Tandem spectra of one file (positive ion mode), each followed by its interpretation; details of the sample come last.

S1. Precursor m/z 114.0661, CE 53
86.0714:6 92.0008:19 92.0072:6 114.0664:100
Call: Tentative composition C4H8N3O+. A better scan would help confirm this. Observed at 491 s.

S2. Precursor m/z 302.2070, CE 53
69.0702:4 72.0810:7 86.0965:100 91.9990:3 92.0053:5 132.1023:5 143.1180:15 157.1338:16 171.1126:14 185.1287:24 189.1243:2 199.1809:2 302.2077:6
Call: [M+H]+ of C14H27N3O4; a weak lead is Ala-Ile-Val, CCC(C)C(NC(=O)C(C)N)C(=O)NC(C(=O)O)C(C)C or something close to it. Observed at 492 s.
Candidates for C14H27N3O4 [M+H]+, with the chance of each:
Ala-Ile-Val, CCC(C)C(NC(=O)C(C)N)C(=O)NC(C(=O)O)C(C)C (55%)
Ala-Leu-Val, CC(C)CC(NC(=O)C(C)N)C(=O)NC(C(=O)O)C(C)C (6%)
something else (39%)
Peak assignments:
69.0702 C5H9+
72.0810 C4H10N+
86.0965 C5H12N+
132.1023 C6H14NO2+
143.1180 C7H15N2O+
157.1338 C8H17N2O+
171.1126 C8H15N2O2+
185.1287 C9H17N2O2+
302.2077 precursor

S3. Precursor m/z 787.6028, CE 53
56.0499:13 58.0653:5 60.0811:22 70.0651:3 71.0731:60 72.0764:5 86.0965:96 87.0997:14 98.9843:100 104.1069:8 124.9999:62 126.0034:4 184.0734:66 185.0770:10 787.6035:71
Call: Ion formula C44H85NO8P+; adduct and structure open. Class: Glycerophospholipids. What was isolated is the M+1 isotope of that ion. Observed at 492 s.

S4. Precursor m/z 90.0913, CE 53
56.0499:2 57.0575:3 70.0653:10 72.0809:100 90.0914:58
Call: Likely Dimethylethanolamine, CN(C)CCO (C4H11NO, [M+H]+). Class: Organonitrogen compounds. Observed at 495 s.
Candidates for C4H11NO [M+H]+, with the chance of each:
Dimethylethanolamine, CN(C)CCO (77%)
something else (23%)
Peak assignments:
72.0809 C4H10N+
90.0914 precursor

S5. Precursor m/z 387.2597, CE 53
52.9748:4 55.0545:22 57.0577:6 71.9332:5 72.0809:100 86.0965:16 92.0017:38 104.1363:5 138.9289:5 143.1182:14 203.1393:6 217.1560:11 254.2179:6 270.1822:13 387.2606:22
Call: Likely formula C18H34N4O5 ([M+H]+, ion C18H35N4O5+). A better scan would help confirm this. Observed at 495 s.
Peak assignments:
55.0545 C4H7+
72.0809 C4H10N+
86.0965 C5H12N+
143.1182 C7H15N2O+
203.1393 C9H19N2O3+
270.1822 C13H24N3O3+
387.2606 precursor

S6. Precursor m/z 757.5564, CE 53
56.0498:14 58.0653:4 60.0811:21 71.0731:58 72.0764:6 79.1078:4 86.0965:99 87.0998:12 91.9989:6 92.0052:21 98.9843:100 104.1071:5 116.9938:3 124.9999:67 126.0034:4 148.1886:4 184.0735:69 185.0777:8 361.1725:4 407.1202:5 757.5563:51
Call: [M+H]+ of PC 34:3, C42H78NO8P. What was isolated is the M+1 isotope of that ion. Observed at 501 s.

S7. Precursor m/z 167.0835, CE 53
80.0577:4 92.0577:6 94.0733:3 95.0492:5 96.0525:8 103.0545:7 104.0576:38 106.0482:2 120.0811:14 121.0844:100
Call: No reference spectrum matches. Formula: undetermined. By mass alone: 120.0811 C8H10N+, 103.0545 C8H7+. The spectrum may be mixed. Observed at 502 s.

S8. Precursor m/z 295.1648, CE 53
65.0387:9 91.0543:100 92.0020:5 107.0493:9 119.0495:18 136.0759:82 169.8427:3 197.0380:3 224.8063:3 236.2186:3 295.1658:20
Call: [M+H]+ of C15H22N2O4; probably H-Tyr-Leu-OH, CC(C)CC(NC(=O)C(N)Cc1ccc(O)cc1)C(=O)O or a near isomer. Observed at 502 s.
Candidates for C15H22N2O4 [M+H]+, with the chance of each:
H-Tyr-Leu-OH, CC(C)CC(NC(=O)C(N)Cc1ccc(O)cc1)C(=O)O (37%)
something else (63%)
Peak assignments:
65.0387 C5H5+
91.0543 C7H7+
107.0493 C7H7O+
119.0495 C8H7O+
136.0759 C8H10NO+
295.1658 precursor

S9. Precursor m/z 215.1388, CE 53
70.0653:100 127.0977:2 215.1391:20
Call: Tentative composition C10H19N2O3+. Observed at 502 s.
Peak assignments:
70.0653 C4H8N+
215.1391 precursor

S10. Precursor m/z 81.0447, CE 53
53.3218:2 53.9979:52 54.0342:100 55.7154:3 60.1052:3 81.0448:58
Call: Likely formula C4H4N2 ([M+H]+, ion C4H5N2+). Observed at 505 s.
Candidates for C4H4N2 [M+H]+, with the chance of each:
Pyrimidine, c1cncnc1 (29%)
Pyridazine, c1ccnnc1 (7%)
Pyrazine, c1cnccn1 (7%)
something else (57%)
Peak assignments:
54.0342 C3H4N+
81.0448 precursor

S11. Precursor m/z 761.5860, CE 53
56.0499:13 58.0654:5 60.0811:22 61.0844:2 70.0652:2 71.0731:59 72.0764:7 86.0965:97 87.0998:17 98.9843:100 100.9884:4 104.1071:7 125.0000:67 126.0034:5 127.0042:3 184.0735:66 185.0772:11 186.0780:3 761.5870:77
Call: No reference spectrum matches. Formula: undetermined. By mass alone: 104.1071 C5H14NO+, 86.0965 C5H12N+, 60.0811 C3H10N+, 58.0654 C3H8N+, 56.0499 C3H6N+. Observed at 505 s.

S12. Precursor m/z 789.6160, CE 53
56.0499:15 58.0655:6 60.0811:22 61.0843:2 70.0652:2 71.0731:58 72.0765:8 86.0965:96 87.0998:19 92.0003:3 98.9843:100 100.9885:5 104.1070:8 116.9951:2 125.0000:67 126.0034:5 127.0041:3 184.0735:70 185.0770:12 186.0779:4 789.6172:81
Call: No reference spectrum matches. Formula: undetermined. By mass alone: 104.1070 C5H14NO+, 86.0965 C5H12N+, 60.0811 C3H10N+, 58.0655 C3H8N+, 56.0499 C3H6N+. Observed at 505 s.

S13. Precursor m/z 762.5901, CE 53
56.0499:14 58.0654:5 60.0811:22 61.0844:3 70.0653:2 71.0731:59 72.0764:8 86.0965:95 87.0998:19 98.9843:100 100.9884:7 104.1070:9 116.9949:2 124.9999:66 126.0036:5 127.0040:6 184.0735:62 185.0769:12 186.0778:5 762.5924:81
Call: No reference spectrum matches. Formula: undetermined. By mass alone: 104.1070 C5H14NO+, 86.0965 C5H12N+, 60.0811 C3H10N+, 56.0499 C3H6N+. Observed at 505 s.

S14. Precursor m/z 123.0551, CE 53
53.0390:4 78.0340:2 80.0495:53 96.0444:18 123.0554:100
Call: [M+H]+ of C6H6N2O; probably Nicotinamide, NC(=O)c1cccnc1 or a near isomer. Observed at 506 s.
Candidates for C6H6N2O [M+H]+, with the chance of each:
Nicotinamide, NC(=O)c1cccnc1 (46%)
something else (54%)
Peak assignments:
53.0390 C4H5+
80.0495 C5H6N+
96.0444 C5H6NO+
123.0554 precursor

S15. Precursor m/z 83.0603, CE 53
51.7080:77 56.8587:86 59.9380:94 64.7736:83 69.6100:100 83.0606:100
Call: Ion formula C4H7N2+; adduct and structure open. A better scan would help confirm this. Some main peaks are unassigned, so the spectrum may be mixed. Observed at 508 s.

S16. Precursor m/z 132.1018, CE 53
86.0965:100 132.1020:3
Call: Likely formula C6H13NO2 ([M+H]+, ion C6H14NO2+). Class: Carboxylic acids and derivatives. A better scan would help confirm this. Observed at 508 s.
Candidates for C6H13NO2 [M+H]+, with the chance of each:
Leucine, CC(C)CC(N)C(=O)O (25%)
Isoleucine, CCC(C)C(N)C(=O)O (5%)
something else (70%)
Peak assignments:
86.0965 C5H12N+
132.1020 precursor

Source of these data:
Acquired on: Thermo Q Exactive Orbitrap
Preparation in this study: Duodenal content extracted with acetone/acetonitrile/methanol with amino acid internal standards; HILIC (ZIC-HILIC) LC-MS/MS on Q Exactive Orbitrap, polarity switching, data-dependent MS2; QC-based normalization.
Run type: pooled QC
Sample metadata: material: Duodenum; treatment group: Quality Control; chromatography: HILIC; Merck SeQuant ZIC-HILIC (150 x 2.1 mm, 5 µm)
Dataset: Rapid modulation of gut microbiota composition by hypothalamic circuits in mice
